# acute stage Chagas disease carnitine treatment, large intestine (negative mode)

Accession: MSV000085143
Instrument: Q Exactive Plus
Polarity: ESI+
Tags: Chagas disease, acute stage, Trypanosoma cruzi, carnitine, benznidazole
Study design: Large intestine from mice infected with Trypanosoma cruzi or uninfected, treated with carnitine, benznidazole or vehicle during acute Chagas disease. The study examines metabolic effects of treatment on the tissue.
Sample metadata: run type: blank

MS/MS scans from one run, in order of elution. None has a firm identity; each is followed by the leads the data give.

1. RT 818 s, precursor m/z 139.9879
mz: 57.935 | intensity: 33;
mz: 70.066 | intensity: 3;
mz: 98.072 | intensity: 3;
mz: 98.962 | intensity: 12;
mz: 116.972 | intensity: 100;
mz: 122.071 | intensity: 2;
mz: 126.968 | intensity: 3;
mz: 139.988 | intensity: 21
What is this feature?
Likely inorganic or metal-containing ion.

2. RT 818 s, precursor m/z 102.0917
mz: 56.050 | intensity: 11 | ann: C3H6N+ (loss of C2H6O);
mz: 56.965 | intensity: 42;
mz: 57.034 | intensity: 4 | ann: C3H5O+ (loss of C2H7N);
mz: 57.045 | intensity: 8;
mz: 57.071 | intensity: 15 | ann: C4H9+ (loss of CH3NO);
mz: 58.066 | intensity: 27 | ann: C3H8N+ (loss of C2H4O);
mz: 60.045 | intensity: 30 | ann: C2H6NO+ (loss of C3H6);
mz: 60.056 | intensity: 4;
mz: 60.081 | intensity: 36 | ann: C3H10N+ (loss of C2H2O);
mz: 67.055 | intensity: 4 | ann: C5H7+ (loss of H2O + NH3);
mz: 70.013 | intensity: 15;
mz: 72.081 | intensity: 22 | ann: C4H10N+ (loss of CH2O);
mz: 74.024 | intensity: 6;
mz: 74.061 | intensity: 32 | ann: C3H8NO+ (loss of C2H4);
mz: 74.097 | intensity: 37 | ann: C4H12N+ (loss of CO);
mz: 79.018 | intensity: 19;
mz: 84.045 | intensity: 8;
mz: 84.081 | intensity: 14 | ann: C5H10N+ (loss of H2O);
mz: 85.029 | intensity: 31;
mz: 85.065 | intensity: 5 | ann: C5H9O+ (loss of NH3);
mz: 87.068 | intensity: 13;
mz: 102.092 | intensity: 100 | ann: precursor
Best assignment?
Tentative composition C5H12NO+.

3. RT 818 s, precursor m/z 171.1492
mz: 55.055 | intensity: 17 | ann: C4H7+;
mz: 69.070 | intensity: 4 | ann: C5H9+;
mz: 72.045 | intensity: 86 | ann: C3H6NO+ (loss of C6H13N);
mz: 83.086 | intensity: 24 | ann: C6H11+ (loss of C3H8N2O);
mz: 84.045 | intensity: 7 | ann: C4H6NO+ (loss of C5H13N);
mz: 89.071 | intensity: 81 | ann: C3H9N2O+ (loss of C6H10);
mz: 130.050 | intensity: 4;
mz: 171.149 | intensity: 100 | ann: precursor
Identity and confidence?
Likely formula C9H18N2O ([M+H]+, ion C9H19N2O+).
Possible structures for C9H18N2O [M+H]+ (probability): 35% 3-Cyclohexyl-1,1-dimethylurea, CN(C)C(=O)NC1CCCCC1; 65% other

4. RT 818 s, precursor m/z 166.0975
mz: 83.061 | intensity: 3;
mz: 103.054 | intensity: 3;
mz: 115.964 | intensity: 2;
mz: 120.081 | intensity: 33;
mz: 124.087 | intensity: 100 | ann: C6H10N3+ (loss of C2H2O);
mz: 125.071 | intensity: 6 | ann: C6H9N2O+ (loss of C2H3N);
mz: 142.967 | intensity: 8;
mz: 148.076 | intensity: 2;
mz: 166.097 | intensity: 23 | ann: precursor
Identity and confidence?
Likely formula C8H11N3O ([M+H]+, ion C8H12N3O+).

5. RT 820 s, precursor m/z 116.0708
mz: 57.936 | intensity: 2;
mz: 70.066 | intensity: 100 | ann: C4H8N+ pyrrolinium (proline/pyrrolidine immonium);
mz: 74.097 | intensity: 24;
mz: 74.938 | intensity: 19;
mz: 88.076 | intensity: 3;
mz: 92.948 | intensity: 7;
mz: 98.060 | intensity: 2;
mz: 98.071 | intensity: 3;
mz: 116.071 | intensity: 22 | ann: precursor
Which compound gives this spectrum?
Likely Proline, O=C(O)C1CCCN1 (C5H9NO2, [M+H]+). Class: Carboxylic acids and derivatives.
Possible structures for C5H9NO2 [M+H]+ (probability): 81% Proline, O=C(O)C1CCCN1; 3% 2-(prop-1-enylamino)acetic acid, CC=CNCC(=O)O; 16% other

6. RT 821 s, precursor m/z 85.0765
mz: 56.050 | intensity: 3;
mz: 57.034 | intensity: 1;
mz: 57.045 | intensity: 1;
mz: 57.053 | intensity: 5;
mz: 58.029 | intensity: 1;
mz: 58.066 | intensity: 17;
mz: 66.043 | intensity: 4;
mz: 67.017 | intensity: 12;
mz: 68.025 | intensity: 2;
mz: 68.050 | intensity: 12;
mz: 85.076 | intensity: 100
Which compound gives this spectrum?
Precursor loses NH3 to 68.050, HCN to 58.066.

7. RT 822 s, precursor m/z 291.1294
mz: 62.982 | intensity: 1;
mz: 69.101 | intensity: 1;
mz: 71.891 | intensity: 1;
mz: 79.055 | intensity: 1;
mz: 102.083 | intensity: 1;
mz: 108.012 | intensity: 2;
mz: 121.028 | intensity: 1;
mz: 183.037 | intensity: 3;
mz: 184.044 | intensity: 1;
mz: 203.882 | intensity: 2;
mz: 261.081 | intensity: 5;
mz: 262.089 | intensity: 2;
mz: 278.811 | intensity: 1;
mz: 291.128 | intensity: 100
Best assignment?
The ion is C20H20P+.

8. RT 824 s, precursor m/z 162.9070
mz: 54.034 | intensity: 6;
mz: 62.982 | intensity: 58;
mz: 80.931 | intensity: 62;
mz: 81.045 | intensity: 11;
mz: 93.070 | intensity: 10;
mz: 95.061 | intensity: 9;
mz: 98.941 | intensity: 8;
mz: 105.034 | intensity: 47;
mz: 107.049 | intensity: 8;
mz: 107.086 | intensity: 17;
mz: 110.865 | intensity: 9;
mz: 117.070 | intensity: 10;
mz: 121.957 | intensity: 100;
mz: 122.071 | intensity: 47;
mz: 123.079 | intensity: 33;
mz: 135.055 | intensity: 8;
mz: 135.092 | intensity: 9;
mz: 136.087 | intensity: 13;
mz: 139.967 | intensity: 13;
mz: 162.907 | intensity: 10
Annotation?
No confident match or formula.

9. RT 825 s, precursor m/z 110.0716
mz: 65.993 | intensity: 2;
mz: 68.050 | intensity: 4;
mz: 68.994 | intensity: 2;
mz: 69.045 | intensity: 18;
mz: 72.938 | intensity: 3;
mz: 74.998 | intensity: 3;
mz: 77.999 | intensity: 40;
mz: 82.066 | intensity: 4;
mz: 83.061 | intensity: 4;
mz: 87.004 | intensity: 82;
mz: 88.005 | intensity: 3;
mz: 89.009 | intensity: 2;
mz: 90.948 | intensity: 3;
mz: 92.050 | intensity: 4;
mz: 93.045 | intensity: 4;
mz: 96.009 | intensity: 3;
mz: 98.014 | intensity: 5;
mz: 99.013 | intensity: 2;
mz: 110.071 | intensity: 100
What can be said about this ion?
Likely formula C5H7N3 ([M+H]+, ion C5H8N3+).

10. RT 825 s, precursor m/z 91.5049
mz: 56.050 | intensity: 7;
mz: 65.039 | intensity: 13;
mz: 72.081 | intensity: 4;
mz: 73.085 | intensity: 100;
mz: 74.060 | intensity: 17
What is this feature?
No annotation.

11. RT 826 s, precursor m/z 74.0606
mz: 56.050 | intensity: 63 | ann: C3H6N+ (loss of H2O);
mz: 57.034 | intensity: 26 | ann: C3H5O+ (loss of NH3);
mz: 57.045 | intensity: 16;
mz: 57.071 | intensity: 2;
mz: 70.066 | intensity: 2;
mz: 74.061 | intensity: 100 | ann: precursor
What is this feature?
Tentative composition C3H8NO+.
Possible structures for C3H7NO [M+H]+ (probability): 15% 2-aminoprop-2-en-1-ol, C=C(N)CO; 11% N-Methylacetamide, CNC(C)=O; 9% Propanamide, CCC(N)=O; 8% 3-aminoprop-2-en-1-ol, NC=CCO; 7% Aminoacetone, CC(=O)CN; 50% other

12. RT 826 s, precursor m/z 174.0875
mz: 58.066 | intensity: 51 | ann: C3H8N+;
mz: 63.006 | intensity: 5;
mz: 70.066 | intensity: 56 | ann: C4H8N+;
mz: 71.050 | intensity: 10 | ann: C4H7O+;
mz: 72.045 | intensity: 6 | ann: C3H6NO+;
mz: 72.081 | intensity: 40 | ann: C4H10N+;
mz: 86.060 | intensity: 36 | ann: C4H8NO+ (loss of C2H4N2O2);
mz: 86.097 | intensity: 7 | ann: C5H12N+ (loss of CN2O3);
mz: 87.974 | intensity: 5;
mz: 114.055 | intensity: 100 | ann: C5H8NO2+ (loss of CH4N2O);
mz: 128.082 | intensity: 12 | ann: C5H10N3O+ (loss of CH2O2);
mz: 128.107 | intensity: 21;
mz: 128.143 | intensity: 7;
mz: 129.091 | intensity: 10;
mz: 130.040 | intensity: 25;
mz: 130.065 | intensity: 9;
mz: 156.138 | intensity: 25;
mz: 174.087 | intensity: 68 | ann: precursor
Best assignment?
Tentative composition C6H12N3O3+. This spectrum alone may not be enough to confirm it.
Possible structures for C6H11N3O3 [M+H]+ (probability): 16% 2-oxoarginine, N=C(N)NCCCC(=O)C(=O)O; 4% 5-(hydrazinylmethylideneamino)-2-oxopentanoic acid, NN=CNCCCC(=O)C(=O)O; 80% other

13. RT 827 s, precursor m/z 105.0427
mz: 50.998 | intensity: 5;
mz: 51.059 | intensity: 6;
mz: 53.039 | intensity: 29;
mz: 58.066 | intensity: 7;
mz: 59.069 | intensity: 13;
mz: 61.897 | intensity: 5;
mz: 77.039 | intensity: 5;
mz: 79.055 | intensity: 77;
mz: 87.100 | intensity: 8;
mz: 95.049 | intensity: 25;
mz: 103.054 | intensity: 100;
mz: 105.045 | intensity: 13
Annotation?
Not annotated.

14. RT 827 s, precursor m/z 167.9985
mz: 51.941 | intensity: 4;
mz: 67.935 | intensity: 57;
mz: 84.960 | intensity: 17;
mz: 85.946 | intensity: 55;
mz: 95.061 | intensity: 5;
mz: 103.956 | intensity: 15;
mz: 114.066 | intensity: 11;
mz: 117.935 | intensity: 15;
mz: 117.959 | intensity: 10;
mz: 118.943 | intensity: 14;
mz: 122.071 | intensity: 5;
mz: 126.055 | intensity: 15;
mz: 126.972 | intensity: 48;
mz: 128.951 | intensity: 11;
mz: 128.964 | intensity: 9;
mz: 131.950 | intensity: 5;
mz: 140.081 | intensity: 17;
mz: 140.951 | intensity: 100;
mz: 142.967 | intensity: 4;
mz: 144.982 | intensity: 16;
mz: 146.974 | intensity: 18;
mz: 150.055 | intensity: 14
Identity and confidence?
Likely inorganic or metal-containing ion.

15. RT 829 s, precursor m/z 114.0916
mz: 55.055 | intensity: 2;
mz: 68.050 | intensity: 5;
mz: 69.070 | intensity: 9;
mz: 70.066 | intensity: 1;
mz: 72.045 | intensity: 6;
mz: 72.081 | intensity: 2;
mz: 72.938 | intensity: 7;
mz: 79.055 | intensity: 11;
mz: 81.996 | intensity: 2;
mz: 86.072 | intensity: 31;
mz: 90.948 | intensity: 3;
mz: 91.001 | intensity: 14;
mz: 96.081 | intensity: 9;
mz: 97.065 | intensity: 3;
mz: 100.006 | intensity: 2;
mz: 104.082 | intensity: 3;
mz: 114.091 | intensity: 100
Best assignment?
The ion is C6H12NO+.
